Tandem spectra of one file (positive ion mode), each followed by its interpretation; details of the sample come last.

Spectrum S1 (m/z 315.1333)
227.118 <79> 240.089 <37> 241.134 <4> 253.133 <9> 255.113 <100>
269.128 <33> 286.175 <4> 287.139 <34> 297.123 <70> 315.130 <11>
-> Tentatively C=CC1=C(C)C(=O)NC1=Cc1[nH]c(C=O)c(CCC(=O)O)c1C or a related isomer (C17H18N2O4, [M+H]+). (p = 0.51). It comes off at 204 s.
Fragment ions: 315.130 = C17H19N2O4+ precursor | 297.123 = C17H17N2O3+ (loss of H2O) | 287.139 = C16H19N2O3+ (loss of CO) | 269.128 = C16H17N2O2+ (loss of CH2O2) | 255.113 = C15H15N2O2+ (loss of C2H4O2) | 253.133 = C16H17N2O+ (loss of CH2O3) | 240.089 = C14H12N2O2+• | 227.118 = C14H15N2O+ (loss of C3H4O3)
Ranked candidates for C17H18N2O4 [M+H]+: C=CC1=C(C)C(=O)NC1=Cc1[nH]c(C=O)c(CCC(=O)O)c1C 0.41 | C=CC1=C(C)C(=Cc2[nH]c(C=O)c(CCC(=O)O)c2C)NC1=O 0.23 | none of these 0.36

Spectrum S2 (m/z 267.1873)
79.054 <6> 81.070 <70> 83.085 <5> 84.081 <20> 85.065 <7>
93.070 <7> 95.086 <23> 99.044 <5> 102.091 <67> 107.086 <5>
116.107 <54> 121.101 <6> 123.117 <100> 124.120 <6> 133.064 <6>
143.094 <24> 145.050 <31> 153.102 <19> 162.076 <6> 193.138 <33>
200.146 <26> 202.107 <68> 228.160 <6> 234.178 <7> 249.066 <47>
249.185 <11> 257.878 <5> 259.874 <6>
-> Fragments with one fitting formula: 123.117 C9H15+, 121.101 C9H13+, 107.086 C8H11+, 95.086 C7H11+, 93.070 C7H9+, 84.081 C5H10N+, 83.085 C6H11+, 81.070 C6H9+, 79.054 C6H7+. Often a marker: 84.081 (lysine or pipecolate immonium); isomers are possible. It comes off at 208 s.

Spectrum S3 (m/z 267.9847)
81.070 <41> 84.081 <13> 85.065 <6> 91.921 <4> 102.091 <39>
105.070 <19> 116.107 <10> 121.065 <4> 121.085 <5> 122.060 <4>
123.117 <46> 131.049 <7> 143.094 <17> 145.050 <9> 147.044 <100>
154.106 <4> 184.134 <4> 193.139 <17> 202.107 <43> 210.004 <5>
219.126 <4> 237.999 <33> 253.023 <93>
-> Not annotated. It comes off at 209 s.

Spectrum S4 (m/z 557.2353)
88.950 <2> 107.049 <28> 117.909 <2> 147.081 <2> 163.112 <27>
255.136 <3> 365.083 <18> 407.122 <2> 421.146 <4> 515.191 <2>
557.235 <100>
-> Formula candidates: C28H38NaO10+, score 0.50. The first would be C28H38O10 as [M+Na]+. Assuming C28H38NaO10+: peaks explained: 515.191 C25H32NaO10+, 421.146 C19H26NaO9+, 365.083 C15H18NaO9+, 255.136 C15H20NaO2+, 163.112 C11H15O+, 147.081 C10H11O+, 107.049 C7H7O+. It comes off at 252 s.

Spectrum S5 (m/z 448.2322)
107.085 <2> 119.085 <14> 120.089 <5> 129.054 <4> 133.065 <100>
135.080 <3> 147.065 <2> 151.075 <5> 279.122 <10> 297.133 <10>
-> Likely formula C24H30O7 ([M+NH4]+, ion C24H34NO7+). (p = 0.77). It comes off at 264 s.
Fragment ions: 297.133 = C15H21O6+ (loss of C9H13NO) | 279.122 = C15H19O5+ (loss of C9H15NO2) | 151.075 = C9H11O2+ | 133.065 = C9H9O+ | 129.054 = C6H9O3+ | 119.085 = C9H11+

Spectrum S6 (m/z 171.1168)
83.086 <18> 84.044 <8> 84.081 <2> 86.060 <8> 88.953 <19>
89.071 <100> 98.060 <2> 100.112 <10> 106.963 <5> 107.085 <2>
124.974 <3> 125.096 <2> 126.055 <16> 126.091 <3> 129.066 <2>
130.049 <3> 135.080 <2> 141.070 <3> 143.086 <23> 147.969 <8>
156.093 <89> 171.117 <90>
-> Ion formula C13H15+; adduct and structure open. It comes off at 325 s.

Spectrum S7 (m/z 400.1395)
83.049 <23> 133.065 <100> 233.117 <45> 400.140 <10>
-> Formula candidates: C21H22NO7+, score 0.76. Assuming C21H22NO7+: fragment formulas: 233.117 C14H17O3+, 133.065 C9H9O+, 83.049 C5H7O+. It comes off at 334 s.

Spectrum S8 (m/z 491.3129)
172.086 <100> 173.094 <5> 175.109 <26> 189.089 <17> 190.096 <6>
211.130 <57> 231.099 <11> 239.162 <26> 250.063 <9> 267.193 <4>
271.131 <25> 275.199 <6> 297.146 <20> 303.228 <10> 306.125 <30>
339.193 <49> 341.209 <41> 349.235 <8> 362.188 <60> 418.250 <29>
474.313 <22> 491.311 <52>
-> Ion formula probably C30H44NaO4+. Another ion of the same compound would help confirm this. (p = 0.74). It comes off at 407 s.
Fragment ions: 491.311 = C30H44NaO4+ precursor | 474.313 = C30H43NaO3+• | 349.235 = C19H34NaO4+ (loss of C11H10) | 341.209 = C20H30NaO3+ (loss of C10H14O) | 339.193 = C20H28NaO3+ (loss of C10H16O) | 303.228 = C18H32NaO2+ (loss of C12H12O2) | 297.146 = C17H22NaO3+ (loss of C13H22O) | 275.199 = C16H28NaO2+ | 271.131 = C15H20NaO3+ | 267.193 = C14H28NaO3+ | 239.162 = C12H24NaO3+ | 231.099 = C12H16NaO3+ | 211.130 = C10H20NaO3+ | 189.089 = C10H14NaO2+ | 175.109 = C10H16NaO+ | 173.094 = C10H14NaO+ | 172.086 = C10H13NaO+•

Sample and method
Source: Homo sapiens
Mass spectrometer: Q Exactive
This injection: method: C18 reverse phase, ESI positive, Q Exactive; material: tooth powder; clinical group: no disease reported; extract: methanol-water (1:1)
Dataset: phase2 1000 teeth
